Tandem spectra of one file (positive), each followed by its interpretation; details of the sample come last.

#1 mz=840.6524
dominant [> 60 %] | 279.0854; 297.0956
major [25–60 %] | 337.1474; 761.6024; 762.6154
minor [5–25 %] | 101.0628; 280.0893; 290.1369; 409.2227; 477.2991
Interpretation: Best ion formula, uncertain: C48H90NO10+. A better scan would help confirm this. Confidence 0.68. Retention time: 743 s.
Peaks:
  m/z 762.6154 C46H84NO7+ (loss of C2H6O3)
  m/z 409.2227 C22H33O7+
  m/z 337.1474 C14H25O9+
  m/z 297.0956 C14H17O7+
  m/z 290.1369 C16H20NO4+
  m/z 279.0854 C14H15O6+

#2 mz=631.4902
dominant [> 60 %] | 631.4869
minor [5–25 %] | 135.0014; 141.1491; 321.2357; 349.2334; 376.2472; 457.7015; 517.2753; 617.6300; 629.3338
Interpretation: Best ion formula, uncertain: C37H68NaO6+. Another ion of the same compound would help confirm this. Some main peaks are unassigned, so the spectrum may be mixed. Retention time: 712 s.

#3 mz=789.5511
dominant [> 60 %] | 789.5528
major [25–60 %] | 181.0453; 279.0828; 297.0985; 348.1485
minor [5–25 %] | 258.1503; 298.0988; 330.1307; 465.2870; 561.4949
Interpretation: Unknown. Retention time: 768 s.

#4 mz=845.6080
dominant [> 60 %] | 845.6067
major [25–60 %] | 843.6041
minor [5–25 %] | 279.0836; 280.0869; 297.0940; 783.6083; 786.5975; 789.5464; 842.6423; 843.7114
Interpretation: Best ion formula, uncertain: C48H86NaO10+. Another ion of the same compound would help confirm this. Confidence 0.64. Retention time: 744 s.
Peaks:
  m/z 789.5464 C44H78NaO10+ (loss of C4H8)
  m/z 783.6083 C47H84NaO7+ (loss of CH2O3)

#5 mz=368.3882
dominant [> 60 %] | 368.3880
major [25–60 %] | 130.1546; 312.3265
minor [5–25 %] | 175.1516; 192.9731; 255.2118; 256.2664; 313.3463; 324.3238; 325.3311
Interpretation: Best ion formula, uncertain: C24H50NO+. Retention time: 662 s.

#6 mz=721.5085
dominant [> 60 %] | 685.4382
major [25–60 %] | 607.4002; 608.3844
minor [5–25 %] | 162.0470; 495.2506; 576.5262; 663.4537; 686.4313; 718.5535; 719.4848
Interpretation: Best ion formula, uncertain: C44H70N2O4P+. Another ion of the same compound would help confirm this. Retention time: 772 s.

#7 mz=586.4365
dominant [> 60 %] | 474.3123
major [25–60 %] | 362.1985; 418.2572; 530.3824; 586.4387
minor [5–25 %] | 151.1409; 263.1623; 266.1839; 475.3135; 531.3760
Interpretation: Best ion formula, uncertain: C38H56N3O2+. A better scan would help confirm this. Confidence 0.73. Retention time: 704 s.
Peaks:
  m/z 586.4387 precursor
  m/z 474.3123 C30H40N3O2+
  m/z 266.1839 C14H24N3O2+

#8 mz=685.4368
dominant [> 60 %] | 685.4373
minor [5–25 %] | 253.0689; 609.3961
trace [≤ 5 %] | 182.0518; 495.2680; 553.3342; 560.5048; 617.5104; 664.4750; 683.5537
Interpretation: Composition C42H63NaO4P+; not identified further. Another ion of the same compound would help confirm this. Retention time: 771 s.

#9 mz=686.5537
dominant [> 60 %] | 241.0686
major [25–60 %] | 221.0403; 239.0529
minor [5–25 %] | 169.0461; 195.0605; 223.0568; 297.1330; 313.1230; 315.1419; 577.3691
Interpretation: Best ion formula, uncertain: C39H76NO8+. A better scan would help confirm this. Confidence 0.78. Retention time: 736 s.
Peaks:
  m/z 315.1419 C15H23O7+
  m/z 297.1330 C15H21O6+
  m/z 241.0686 C11H13O6+
  m/z 239.0529 C11H11O6+

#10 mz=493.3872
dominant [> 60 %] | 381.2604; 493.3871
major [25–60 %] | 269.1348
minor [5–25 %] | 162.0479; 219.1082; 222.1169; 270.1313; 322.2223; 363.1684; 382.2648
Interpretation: C28H54NaO5+; most likely C28H54O5 as [M+Na]+. No structure assigned. A better scan would help confirm this. Confidence 0.77. Retention time: 681 s.
Peaks:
  m/z 493.3871 precursor
  m/z 381.2604 C20H38NaO5+
  m/z 269.1348 C12H22NaO5+
Structure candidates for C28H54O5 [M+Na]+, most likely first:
  2-ethylhexyl 6-[6-(2-ethylhexoxy)-6-oxohexoxy]hexanoate, CCCCC(CC)COC(=O)CCCCCOCCCCCC(=O)OCC(CC)CCCC: 0.17
  none of these: 0.83

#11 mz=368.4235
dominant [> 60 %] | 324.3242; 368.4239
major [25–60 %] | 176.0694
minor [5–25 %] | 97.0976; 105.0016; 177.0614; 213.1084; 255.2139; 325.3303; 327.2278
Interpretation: Best ion formula, uncertain: C25H54N+. A better scan would help confirm this. Some main peaks are unassigned, so the spectrum may be mixed. Retention time: 692 s.

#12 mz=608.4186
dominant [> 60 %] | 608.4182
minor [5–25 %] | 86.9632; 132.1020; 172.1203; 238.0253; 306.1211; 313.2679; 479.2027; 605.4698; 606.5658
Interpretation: Best ion formula, uncertain: C36H60NNaO3P+. Another ion of the same compound would help confirm this. Retention time: 703 s.

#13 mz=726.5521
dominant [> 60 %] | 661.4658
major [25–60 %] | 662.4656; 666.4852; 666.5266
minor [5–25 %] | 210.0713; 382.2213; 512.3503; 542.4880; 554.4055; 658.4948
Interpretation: Precursor loses C2H4O2 to 666.5266. Retention time: 686 s.

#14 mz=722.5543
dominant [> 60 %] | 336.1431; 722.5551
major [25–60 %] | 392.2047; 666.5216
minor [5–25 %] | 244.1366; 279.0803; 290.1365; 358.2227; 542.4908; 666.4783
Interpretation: Best ion formula, uncertain: C40H77NNaO8+. Another ion of the same compound would help confirm this. Confidence 0.79. Retention time: 654 s.
Peaks:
  m/z 722.5551 precursor
  m/z 666.5216 C37H73NNaO7+ (loss of C3H4O)
  m/z 542.4908 C34H65NNaO2+
  m/z 358.2227 C18H32NO6+

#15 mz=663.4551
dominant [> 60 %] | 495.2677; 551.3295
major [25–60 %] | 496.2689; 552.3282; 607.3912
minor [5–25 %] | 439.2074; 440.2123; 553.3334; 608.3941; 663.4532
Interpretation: [M+H]+ of C42H63O4P, probably Tris(2,4-di-tert-butylphenyl)phosphate, CC(C)(C)c1ccc(OP(=O)(Oc2ccc(C(C)(C)C)cc2C(C)(C)C)Oc2ccc(C(C)(C)C)cc2C(C)(C)C)c(C(C)(C)C)c1. Confidence 0.79. Retention time: 773 s.
Peaks:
  m/z 663.4532 precursor
  m/z 607.3912 C38H56O4P+ (loss of C4H8)
  m/z 551.3295 C34H48O4P+
  m/z 495.2677 C30H40O4P+
Structure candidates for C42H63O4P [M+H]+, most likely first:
  Tris(2,4-di-tert-butylphenyl)phosphate, CC(C)(C)c1ccc(OP(=O)(Oc2ccc(C(C)(C)C)cc2C(C)(C)C)Oc2ccc(C(C)(C)C)cc2C(C)(C)C)c(C(C)(C)C)c1: 0.79
  none of these: 0.21

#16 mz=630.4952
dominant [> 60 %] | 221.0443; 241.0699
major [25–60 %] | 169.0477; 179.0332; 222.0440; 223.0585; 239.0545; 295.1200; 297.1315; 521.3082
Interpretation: Best ion formula, uncertain: C35H68NO8+. A better scan would help confirm this. Confidence 0.74. Retention time: 653 s.
Peaks:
  m/z 297.1315 C15H21O6+
  m/z 241.0699 C11H13O6+
  m/z 239.0545 C11H11O6+
  m/z 223.0585 C11H11O5+
  m/z 221.0443 C11H9O5+
  m/z 179.0332 C9H7O4+
  m/z 169.0477 C8H9O4+

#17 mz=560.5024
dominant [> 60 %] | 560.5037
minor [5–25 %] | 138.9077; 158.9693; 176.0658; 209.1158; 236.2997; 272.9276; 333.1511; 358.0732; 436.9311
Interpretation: Composition C34H67NNaO3+; not identified further. Another ion of the same compound would help confirm this. Retention time: 750 s.

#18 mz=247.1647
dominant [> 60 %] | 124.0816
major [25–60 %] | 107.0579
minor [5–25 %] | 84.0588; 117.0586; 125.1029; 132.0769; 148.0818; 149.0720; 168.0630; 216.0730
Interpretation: Best ion formula, uncertain: C12H19N6+. A better scan would help confirm this. Some main peaks are unassigned, so the spectrum may be mixed. Retention time: 787 s.

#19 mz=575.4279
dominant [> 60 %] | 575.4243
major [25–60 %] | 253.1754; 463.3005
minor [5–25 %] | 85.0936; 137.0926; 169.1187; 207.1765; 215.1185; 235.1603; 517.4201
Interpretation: Best ion formula, uncertain: C33H60NaO6+. A better scan would help confirm this. Retention time: 695 s.

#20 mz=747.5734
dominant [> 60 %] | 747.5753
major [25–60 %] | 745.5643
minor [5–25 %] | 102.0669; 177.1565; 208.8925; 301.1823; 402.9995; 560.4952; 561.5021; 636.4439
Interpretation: Best ion formula, uncertain: C43H80NaO8+. Another ion of the same compound would help confirm this. Retention time: 756 s.

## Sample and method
Source given for the study: Homo sapiens
Acquired on: maXis
Preparation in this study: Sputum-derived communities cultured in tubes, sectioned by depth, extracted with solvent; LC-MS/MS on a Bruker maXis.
Treatment: tobramycin
Material: sputum culture section
Title: 3D WinCF Tubes
Keywords: cystic fibrosis
